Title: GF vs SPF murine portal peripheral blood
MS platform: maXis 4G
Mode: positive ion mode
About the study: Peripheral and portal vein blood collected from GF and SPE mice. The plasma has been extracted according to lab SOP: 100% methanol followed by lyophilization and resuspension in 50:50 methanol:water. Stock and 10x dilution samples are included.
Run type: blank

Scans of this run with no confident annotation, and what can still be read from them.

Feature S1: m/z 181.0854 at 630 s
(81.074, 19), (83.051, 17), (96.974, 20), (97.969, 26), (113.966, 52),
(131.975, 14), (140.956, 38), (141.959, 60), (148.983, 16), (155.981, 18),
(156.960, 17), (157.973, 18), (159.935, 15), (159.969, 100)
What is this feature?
Ion formula probably C10H13O3+. This spectrum alone may not be enough to confirm it. Much of the strong signal is not assigned to this ion.

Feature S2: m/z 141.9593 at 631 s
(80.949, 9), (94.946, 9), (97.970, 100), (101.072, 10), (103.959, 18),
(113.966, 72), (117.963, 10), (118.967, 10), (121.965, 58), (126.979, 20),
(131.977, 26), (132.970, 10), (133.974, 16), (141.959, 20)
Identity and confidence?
Likely inorganic or metal-containing ion.

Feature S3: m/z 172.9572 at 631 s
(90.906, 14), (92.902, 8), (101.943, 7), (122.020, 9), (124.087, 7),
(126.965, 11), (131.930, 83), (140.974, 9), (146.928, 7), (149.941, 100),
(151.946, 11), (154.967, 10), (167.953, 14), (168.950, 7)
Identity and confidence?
Likely inorganic or metal-containing ion.

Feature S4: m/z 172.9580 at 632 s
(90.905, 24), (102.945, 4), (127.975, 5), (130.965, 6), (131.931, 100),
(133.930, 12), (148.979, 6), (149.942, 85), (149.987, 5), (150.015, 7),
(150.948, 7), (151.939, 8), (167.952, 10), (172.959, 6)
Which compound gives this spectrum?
Likely inorganic or metal-containing ion.

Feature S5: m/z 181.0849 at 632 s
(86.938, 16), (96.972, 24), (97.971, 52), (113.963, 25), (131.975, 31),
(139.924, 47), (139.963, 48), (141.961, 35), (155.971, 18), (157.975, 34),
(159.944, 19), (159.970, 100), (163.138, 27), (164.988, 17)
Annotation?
Ion formula probably C10H13O3+. This spectrum alone may not be enough to confirm it. Much of the strong signal is not assigned to this ion.

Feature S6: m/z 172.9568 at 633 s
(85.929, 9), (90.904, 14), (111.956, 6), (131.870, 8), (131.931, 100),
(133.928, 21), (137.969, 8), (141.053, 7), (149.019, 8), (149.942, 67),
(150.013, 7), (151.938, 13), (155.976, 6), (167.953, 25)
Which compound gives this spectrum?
Likely inorganic or metal-containing ion.

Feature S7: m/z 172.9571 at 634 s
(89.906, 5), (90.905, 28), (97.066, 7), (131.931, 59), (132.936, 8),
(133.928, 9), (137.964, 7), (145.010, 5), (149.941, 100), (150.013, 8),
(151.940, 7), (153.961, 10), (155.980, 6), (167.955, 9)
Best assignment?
Likely inorganic or metal-containing ion.

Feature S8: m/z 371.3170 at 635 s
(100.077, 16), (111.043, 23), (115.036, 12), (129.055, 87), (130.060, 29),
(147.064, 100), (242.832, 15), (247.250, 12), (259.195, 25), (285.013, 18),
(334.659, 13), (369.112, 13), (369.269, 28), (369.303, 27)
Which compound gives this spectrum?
Ion formula probably C22H43O4+. Much of the strong signal is not assigned to this ion.

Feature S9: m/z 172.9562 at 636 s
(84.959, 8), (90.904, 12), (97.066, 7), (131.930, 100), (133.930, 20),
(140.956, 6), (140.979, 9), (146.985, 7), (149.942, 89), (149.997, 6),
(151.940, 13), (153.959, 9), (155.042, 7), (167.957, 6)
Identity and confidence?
Likely inorganic or metal-containing ion.

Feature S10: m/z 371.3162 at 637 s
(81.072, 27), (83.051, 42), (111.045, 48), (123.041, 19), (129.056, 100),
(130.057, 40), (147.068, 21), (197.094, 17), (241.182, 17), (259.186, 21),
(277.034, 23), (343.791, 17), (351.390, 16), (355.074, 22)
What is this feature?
Ion formula probably C22H43O4+. Much of the strong signal is not assigned to this ion.

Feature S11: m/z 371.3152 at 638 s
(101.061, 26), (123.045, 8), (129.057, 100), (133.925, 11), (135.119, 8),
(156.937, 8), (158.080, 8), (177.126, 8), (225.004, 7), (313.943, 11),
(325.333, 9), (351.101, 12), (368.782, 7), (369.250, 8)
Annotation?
Ion formula probably C22H43O4+. Much of the strong signal is not assigned to this ion.

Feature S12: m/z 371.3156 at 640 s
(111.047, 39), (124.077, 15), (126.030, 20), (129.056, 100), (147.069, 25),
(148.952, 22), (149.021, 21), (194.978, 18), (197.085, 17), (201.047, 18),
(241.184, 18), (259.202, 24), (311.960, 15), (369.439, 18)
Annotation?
Ion formula probably C22H43O4+. This scan alone may not settle the call. Much of the strong signal is not assigned to this ion.

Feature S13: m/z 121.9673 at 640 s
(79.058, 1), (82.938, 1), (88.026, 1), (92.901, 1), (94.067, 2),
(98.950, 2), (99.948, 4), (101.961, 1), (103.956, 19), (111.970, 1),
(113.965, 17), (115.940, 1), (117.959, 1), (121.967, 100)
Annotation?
Likely inorganic or metal-containing ion.

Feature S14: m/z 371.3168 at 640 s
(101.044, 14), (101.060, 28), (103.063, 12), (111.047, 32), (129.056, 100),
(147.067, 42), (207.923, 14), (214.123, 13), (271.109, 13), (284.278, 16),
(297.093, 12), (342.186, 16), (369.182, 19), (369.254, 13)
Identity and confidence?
Ion formula probably C22H43O4+. Much of the strong signal is not assigned to this ion.

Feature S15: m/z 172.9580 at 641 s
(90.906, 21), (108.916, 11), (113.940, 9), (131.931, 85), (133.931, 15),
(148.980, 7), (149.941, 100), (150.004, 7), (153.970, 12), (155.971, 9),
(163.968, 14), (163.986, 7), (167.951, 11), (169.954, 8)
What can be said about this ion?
Likely inorganic or metal-containing ion.

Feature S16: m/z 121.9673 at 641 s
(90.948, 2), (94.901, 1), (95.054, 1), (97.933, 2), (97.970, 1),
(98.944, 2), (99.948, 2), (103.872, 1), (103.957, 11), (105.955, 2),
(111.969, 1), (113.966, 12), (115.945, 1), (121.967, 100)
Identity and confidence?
Likely inorganic or metal-containing ion.

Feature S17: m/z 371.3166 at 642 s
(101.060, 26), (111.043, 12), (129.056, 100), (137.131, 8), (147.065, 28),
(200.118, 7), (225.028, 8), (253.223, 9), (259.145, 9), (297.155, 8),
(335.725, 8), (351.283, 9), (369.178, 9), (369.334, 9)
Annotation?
Ion formula probably C22H43O4+. Much of the strong signal is not assigned to this ion.

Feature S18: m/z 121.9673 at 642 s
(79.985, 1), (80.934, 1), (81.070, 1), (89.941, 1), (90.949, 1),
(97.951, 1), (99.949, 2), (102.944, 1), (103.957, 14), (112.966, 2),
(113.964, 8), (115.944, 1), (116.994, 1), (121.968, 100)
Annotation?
Likely inorganic or metal-containing ion.

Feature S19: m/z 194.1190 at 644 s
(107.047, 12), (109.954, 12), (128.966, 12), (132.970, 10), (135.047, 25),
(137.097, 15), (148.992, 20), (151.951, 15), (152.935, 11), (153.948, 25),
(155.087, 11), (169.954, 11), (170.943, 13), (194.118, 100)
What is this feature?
Mass differences fit C3H9N to 135.047.

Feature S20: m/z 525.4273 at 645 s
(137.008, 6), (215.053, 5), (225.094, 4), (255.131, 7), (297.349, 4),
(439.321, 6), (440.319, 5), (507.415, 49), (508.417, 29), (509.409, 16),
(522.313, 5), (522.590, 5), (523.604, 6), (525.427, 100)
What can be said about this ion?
Ion formula probably C30H57N2O5+. This scan alone may not settle the call.

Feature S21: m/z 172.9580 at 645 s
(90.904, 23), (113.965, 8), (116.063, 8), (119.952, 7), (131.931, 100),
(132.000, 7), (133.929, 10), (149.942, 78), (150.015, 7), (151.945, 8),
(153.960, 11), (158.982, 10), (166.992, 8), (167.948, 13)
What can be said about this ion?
Likely inorganic or metal-containing ion.

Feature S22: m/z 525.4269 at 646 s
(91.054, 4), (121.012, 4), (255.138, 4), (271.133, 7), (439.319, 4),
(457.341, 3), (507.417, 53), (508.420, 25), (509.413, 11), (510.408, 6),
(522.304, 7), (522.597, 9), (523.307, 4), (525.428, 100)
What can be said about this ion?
Ion formula probably C30H57N2O5+.
Assigned peaks: 525.428 precursor; 510.408 C29H54N2O5+•; 509.413 C30H55NO5+•; 507.417 C30H55N2O4+ loss of H2O; 439.319 C24H43N2O5+ loss of C6H14; 255.138 C17H19O2+

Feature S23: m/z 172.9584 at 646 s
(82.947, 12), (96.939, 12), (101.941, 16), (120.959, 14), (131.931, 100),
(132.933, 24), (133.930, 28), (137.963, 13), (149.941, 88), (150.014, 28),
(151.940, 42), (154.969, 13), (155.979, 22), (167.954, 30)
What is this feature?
Likely inorganic or metal-containing ion.

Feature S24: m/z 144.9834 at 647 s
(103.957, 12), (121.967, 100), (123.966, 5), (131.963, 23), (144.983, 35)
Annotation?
Ion formula probably C5H2N2NaS+. This spectrum alone may not be enough to confirm it. Much of the strong signal is not assigned to this ion.

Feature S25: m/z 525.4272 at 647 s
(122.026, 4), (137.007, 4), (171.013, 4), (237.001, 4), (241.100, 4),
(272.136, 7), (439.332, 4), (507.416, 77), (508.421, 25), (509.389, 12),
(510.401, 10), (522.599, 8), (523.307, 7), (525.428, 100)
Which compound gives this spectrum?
Ion formula probably C30H57N2O5+. This scan alone may not settle the call.
Assigned peaks: 525.428 precursor; 507.416 C30H55N2O4+ loss of H2O

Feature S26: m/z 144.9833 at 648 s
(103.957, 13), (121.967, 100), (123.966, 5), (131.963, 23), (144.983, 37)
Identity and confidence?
Ion formula probably C5H2N2NaS+. This spectrum alone may not be enough to confirm it. Much of the strong signal is not assigned to this ion.

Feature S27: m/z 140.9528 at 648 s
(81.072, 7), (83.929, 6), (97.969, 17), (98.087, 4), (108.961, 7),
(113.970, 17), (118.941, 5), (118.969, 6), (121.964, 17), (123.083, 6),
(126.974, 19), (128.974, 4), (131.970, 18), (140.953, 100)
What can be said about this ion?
Likely inorganic or metal-containing ion.

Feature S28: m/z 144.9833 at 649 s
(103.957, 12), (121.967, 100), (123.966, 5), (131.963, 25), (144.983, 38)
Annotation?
Ion formula probably C5H2N2NaS+. This spectrum alone may not be enough to confirm it. Much of the strong signal is not assigned to this ion.

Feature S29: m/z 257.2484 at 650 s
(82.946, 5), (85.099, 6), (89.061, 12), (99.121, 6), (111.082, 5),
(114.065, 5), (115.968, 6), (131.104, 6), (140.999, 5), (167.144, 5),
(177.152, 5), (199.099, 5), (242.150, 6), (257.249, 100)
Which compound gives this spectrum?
Ion formula probably C16H33O2+.
